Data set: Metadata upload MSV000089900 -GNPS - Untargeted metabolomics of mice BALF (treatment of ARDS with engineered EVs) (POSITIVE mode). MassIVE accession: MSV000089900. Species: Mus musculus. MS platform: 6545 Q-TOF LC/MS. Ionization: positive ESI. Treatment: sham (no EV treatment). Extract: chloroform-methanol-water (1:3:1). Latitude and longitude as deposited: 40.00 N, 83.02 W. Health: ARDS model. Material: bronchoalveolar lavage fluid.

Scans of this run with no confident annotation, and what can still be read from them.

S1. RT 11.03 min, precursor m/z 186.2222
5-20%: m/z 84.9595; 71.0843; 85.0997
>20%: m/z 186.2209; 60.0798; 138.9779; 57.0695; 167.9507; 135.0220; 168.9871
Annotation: Tentative composition C12H28N+.

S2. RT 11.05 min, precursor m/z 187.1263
5-20%: m/z 55.0542 [C4H7+]; 83.0845 [C6H11+]; 71.0487; 106.9524; 93.0719; 95.0072
>20%: m/z 88.0213 [C3H6NS+ loss of C6H13N]; 138.9815; 187.1258 [C9H19N2S+ precursor]; 168.9903
Annotation: Tentative composition C9H19N2S+. This spectrum alone may not be enough to confirm it. Estimated probability 0.65.
Possible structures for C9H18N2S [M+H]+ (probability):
41% 3-cyclohexyl-1,1-dimethylthiourea, CN(C)C(=S)NC1CCCCC1
59% something else

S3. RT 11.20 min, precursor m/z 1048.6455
5-20%: m/z 87.0444 [C4H7O2+]; 1048.6482 [C46H98NO24+ precursor]; 1031.6160 [C46H95O24+ loss of NH3]; 265.1658 [C12H25O6+]; 221.1358 [C10H21O5+]; 131.0705 [C6H11O3+]; 73.0662 [C4H9O+]
>20%: m/z 133.0862 [C6H13O3+]; 89.0600 [C4H9O2+]; 177.1129 [C8H17O4+]
Annotation: [M+NH4]+ of C46H94O24; best candidate, uncertain: OCCOCCOCCOCCOCCOCCOCCOCCOCCOCCOCCOCCOCCOCCOCCOCCOCCOCCOCCOCCOCCOCCOCCO. This scan alone may not settle the call. Estimated probability 0.61.
Possible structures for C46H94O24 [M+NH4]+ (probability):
61% OCCOCCOCCOCCOCCOCCOCCOCCOCCOCCOCCOCCOCCOCCOCCOCCOCCOCCOCCOCCOCCOCCOCCO
39% something else

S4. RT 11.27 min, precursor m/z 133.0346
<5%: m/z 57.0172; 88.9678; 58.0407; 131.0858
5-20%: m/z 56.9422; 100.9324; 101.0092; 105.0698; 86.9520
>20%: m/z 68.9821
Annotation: Likely magnesium adduct ion: MgC3H9O4+. Estimated probability 0.74.

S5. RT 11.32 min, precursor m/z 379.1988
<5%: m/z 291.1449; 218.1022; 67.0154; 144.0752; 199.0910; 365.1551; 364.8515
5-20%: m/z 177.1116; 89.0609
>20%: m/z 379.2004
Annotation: Unassigned.

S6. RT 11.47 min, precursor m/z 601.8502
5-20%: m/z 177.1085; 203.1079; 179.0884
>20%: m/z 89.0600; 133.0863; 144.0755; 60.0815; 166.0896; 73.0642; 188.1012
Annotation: No annotation.

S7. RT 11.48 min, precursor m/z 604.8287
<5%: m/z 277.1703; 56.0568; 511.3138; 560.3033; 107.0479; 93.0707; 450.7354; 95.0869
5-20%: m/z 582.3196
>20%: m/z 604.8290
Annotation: No annotation.

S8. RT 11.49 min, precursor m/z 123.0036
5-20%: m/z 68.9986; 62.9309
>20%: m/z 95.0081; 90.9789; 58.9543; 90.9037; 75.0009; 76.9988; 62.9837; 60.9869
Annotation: Neutral losses: CO to 95.0081, CH2O2 to 76.9988, CH4S to 75.0009, C2H4O2 to 62.9837.

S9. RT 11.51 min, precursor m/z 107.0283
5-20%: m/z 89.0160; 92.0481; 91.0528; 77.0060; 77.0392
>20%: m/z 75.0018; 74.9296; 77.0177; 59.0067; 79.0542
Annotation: Neutral losses: CH2O to 77.0177, CH4O to 75.0018.

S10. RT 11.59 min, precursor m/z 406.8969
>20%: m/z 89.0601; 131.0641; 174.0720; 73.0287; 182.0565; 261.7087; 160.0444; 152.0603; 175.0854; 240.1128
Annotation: Not annotated.

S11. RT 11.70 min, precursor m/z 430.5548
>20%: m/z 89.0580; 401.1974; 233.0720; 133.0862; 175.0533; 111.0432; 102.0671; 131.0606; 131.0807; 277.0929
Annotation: Unknown.

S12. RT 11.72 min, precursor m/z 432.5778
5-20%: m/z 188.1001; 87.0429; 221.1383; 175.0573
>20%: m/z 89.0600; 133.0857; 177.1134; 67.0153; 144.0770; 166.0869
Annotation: No confident match or formula.

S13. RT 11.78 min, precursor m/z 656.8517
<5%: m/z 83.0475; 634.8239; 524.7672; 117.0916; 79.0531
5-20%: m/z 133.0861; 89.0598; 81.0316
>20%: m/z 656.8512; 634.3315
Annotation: No annotation.

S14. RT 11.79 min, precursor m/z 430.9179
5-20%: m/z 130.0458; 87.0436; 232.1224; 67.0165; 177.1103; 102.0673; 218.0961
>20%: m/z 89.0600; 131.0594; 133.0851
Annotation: Unknown.

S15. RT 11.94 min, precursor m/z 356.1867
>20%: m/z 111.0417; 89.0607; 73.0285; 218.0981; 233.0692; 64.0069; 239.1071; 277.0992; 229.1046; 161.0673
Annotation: Unassigned.

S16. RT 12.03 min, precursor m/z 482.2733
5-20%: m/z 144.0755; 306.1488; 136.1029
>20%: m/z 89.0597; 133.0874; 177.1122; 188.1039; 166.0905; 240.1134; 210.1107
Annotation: Unassigned.

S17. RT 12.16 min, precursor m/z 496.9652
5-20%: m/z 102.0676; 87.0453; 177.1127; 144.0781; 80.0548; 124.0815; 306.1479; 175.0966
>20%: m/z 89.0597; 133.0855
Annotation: No annotation.

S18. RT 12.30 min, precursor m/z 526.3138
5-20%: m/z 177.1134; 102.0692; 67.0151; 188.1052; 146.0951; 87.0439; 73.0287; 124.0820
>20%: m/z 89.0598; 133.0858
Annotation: Unknown.

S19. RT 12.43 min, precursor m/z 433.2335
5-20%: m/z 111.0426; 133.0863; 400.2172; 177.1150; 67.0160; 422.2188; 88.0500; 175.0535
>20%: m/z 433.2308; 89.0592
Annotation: Unknown.

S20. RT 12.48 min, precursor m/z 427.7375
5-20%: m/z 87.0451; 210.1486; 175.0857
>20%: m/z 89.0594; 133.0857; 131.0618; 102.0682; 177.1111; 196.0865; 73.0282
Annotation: No confident match or formula.

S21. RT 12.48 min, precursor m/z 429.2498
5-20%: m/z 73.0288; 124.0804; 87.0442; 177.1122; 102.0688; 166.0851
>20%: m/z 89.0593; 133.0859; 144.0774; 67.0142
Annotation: No confident match or formula.

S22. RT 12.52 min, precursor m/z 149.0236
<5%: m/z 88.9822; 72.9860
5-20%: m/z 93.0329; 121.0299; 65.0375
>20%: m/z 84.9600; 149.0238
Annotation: Tentative composition C8H5O3+. Some main peaks are unassigned, so the spectrum may be mixed.

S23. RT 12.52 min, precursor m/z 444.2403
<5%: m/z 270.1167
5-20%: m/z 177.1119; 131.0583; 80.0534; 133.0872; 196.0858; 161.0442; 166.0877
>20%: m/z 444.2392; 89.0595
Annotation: Tentative formulas, best first: C22H38NO6S+ (79% of fragment height).

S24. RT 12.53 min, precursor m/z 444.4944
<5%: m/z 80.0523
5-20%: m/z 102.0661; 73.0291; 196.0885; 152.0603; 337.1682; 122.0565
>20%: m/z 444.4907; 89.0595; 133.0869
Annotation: Unassigned.

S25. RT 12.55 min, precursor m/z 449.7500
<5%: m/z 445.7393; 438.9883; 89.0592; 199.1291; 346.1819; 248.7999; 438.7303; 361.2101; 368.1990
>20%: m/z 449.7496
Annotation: No annotation.

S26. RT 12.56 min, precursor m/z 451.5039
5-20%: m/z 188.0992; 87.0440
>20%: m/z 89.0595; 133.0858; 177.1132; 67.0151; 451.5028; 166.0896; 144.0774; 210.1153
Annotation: Unassigned.

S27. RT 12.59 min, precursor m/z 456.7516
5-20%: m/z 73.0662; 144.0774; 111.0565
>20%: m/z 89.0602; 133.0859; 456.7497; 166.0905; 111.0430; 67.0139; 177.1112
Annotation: Unassigned.

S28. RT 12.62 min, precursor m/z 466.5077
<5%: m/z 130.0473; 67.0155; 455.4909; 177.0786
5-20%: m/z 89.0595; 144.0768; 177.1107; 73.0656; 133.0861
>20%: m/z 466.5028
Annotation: Unassigned.

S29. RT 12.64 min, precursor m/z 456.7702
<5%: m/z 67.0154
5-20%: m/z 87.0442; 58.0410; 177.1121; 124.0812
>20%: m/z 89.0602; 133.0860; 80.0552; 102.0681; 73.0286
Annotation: Unknown.

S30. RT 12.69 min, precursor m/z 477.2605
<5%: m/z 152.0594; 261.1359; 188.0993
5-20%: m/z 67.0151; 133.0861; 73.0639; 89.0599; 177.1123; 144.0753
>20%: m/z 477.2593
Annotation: No annotation.
